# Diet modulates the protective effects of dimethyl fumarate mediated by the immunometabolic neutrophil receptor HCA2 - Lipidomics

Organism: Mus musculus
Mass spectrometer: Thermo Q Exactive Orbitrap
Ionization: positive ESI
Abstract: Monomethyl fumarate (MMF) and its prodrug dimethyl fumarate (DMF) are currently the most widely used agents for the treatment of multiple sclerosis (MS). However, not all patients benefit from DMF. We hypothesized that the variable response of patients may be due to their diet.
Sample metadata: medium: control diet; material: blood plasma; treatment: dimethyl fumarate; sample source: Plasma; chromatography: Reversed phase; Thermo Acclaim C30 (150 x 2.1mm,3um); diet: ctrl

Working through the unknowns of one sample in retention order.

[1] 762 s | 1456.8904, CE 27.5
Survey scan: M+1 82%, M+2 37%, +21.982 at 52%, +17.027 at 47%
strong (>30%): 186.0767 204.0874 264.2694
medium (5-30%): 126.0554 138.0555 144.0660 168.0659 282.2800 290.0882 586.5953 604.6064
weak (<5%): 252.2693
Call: Ion C71H130N3O27+, likely [M+H]+ of C71H129N3O27; structure open. Class: Sphingolipids. Confidence 0.88.
Possible structures for C71H129N3O27 [M+H]+ (probability): CCCCCCCCCCCCCC=CC(O)C(COC1OC(CO)C(OC2OC(CO)C(OC3OC(CO)C(O)C(O)C3NC(C)=O)C(OC3(C(=O)O)CC(O)C(NC(=O)CO)C(C(O)C(O)CO)O3)C2O)C(O)C1O)NC(=O)CCCCCCCCCCCCCCCCCCCCC (46%) | other (54%)
Peaks: 126.0554 C6H8NO2+ | 138.0555 C7H8NO2+ | 144.0660 C6H10NO3+ | 168.0659 C8H10NO3+ | 186.0767 C8H12NO4+ | 204.0874 C8H14NO5+ | 252.2693 C17H34N+ | 264.2694 C18H34N+ | 282.2800 C18H36NO+ | 290.0882 C11H16NO8+

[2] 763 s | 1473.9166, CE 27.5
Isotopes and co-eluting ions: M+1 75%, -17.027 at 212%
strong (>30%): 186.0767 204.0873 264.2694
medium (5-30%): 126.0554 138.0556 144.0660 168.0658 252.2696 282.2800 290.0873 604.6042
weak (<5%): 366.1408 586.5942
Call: Best ion formula, uncertain: C71H133N4O27+. Confidence 0.57.
Peaks: 126.0554 C6H8NO2+ | 138.0556 C7H8NO2+ | 144.0660 C6H10NO3+ | 168.0658 C8H10NO3+ | 186.0767 C8H12NO4+ | 204.0873 C8H14NO5+ | 252.2696 C17H34N+ | 264.2694 C18H34N+ | 282.2800 C18H36NO+ | 290.0873 C11H16NO8+ | 366.1408 C14H24NO10+

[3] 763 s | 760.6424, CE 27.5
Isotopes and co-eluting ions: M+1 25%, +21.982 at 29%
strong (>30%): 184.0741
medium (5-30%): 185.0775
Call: [M+H]+ of SM 38:1;O2, C43H87N2O6P. The selected precursor is its M+1 isotope peak. Confidence 0.93.

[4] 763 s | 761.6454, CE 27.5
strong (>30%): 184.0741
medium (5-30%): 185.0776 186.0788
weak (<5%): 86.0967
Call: [M+H]+ of SM 38:1;O2, C43H87N2O6P. The selected precursor is its M+2 isotope peak. Confidence 0.91. The spectrum may be mixed.

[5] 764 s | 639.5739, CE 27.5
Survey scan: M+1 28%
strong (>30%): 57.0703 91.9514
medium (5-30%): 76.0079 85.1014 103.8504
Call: Small ions: 85.1014 C6H13+, 57.0703 C4H9+. Formula: undetermined. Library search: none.

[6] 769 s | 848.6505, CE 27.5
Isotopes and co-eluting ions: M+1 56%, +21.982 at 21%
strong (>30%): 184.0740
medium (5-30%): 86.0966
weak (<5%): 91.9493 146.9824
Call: Ion C50H91NO7P+, likely [M+H]+ of C50H90NO7P; structure open. Confidence 0.85.
Peaks: 86.0966 C5H12N+ | 184.0740 C5H15NO4P+

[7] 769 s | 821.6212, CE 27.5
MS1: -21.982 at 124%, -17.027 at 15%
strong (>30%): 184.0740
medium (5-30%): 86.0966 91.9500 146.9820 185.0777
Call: Likely the lipid PC O-40:6 (C48H86NO7P, [M+H]+). The selected precursor is its M+1 isotope peak. Confidence 0.76.

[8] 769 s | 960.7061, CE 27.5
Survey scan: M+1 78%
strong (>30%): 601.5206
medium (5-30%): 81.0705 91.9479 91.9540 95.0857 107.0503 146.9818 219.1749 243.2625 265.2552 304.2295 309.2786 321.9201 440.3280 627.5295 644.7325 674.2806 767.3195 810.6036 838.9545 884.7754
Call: Small ions: 107.0503 C7H7O+, 95.0857 C7H11+, 81.0705 C6H9+. Formula: undetermined. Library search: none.

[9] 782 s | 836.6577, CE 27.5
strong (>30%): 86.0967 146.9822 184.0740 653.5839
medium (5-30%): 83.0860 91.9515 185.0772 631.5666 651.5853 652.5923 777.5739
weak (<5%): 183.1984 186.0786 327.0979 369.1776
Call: Small ions: 86.0967 C5H12N+, 83.0860 C6H11+. Formula: undetermined. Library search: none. The spectrum may be mixed.

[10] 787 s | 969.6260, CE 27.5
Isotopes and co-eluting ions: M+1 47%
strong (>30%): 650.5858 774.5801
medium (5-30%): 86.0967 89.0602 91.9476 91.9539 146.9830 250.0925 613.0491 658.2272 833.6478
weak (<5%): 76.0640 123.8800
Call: Small ions: 89.0602 C4H9O2+, 86.0967 C5H12N+. Commonly read as 86.0967 (leucine or isoleucine immonium), though other structures fit. Formula: undetermined. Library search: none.

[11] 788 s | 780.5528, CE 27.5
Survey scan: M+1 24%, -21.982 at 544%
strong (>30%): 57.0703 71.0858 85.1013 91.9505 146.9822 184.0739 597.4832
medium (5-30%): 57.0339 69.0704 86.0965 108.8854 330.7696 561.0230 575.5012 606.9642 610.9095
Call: A weak lead: PC 34:2, C42H80NO8P, [M+Na]+. Another ion of the same compound would help confirm this. Confidence 0.66.
Peaks: 57.0339 C3H5O+ | 57.0703 C4H9+ | 69.0704 C5H9+ | 71.0858 C5H11+ | 85.1013 C6H13+ | 86.0965 C5H12N+ | 146.9822 C2H5NaO4P+ | 575.5012 C35H68NaO4+

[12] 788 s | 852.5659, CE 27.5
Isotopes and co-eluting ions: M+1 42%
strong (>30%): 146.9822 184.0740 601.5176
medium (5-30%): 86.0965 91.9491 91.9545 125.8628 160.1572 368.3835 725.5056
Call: Small ions: 160.1572 C6H18N5+, 86.0965 C5H12N+. Formula: undetermined. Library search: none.

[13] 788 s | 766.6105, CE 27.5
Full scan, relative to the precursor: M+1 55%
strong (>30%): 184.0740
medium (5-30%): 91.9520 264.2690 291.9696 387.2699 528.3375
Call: A weak lead: PE O-40:3, C45H86NO7P, [M+H-H2O]+. Confidence 0.51.
Peaks: 184.0740 C5H15NO4P+ | 264.2690 C18H34N+ | 387.2699 C28H35O+

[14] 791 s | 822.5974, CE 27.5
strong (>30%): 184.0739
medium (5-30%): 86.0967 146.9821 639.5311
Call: Best ion formula, uncertain: C45H86NNaO8P+. Another ion of the same compound would help confirm this. Confidence 0.82. The spectrum may be mixed.
Peaks: 86.0967 C5H12N+ | 146.9821 C2H5NaO4P+

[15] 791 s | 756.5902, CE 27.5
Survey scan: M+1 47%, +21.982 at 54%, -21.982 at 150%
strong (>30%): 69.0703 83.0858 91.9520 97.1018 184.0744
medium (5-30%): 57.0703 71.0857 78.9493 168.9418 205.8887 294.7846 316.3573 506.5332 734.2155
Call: Best ion formula, uncertain: C41H84NNaO7P+. Class: Glycerophospholipids. Another ion of the same compound would help confirm this. Confidence 0.88.
Peaks: 57.0703 C4H9+ | 69.0703 C5H9+ | 71.0857 C5H11+ | 83.0858 C6H11+ | 97.1018 C7H13+ | 506.5332 C34H68NO+

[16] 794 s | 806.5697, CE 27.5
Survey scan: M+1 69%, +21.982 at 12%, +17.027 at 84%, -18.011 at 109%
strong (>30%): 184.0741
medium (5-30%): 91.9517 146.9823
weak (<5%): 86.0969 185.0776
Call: [M+H]+ of PC 38:6, C46H80NO8P. A better scan would help confirm this. Confidence 0.93.
Peaks: 86.0969 C5H12N+ | 184.0741 C5H15NO4P+
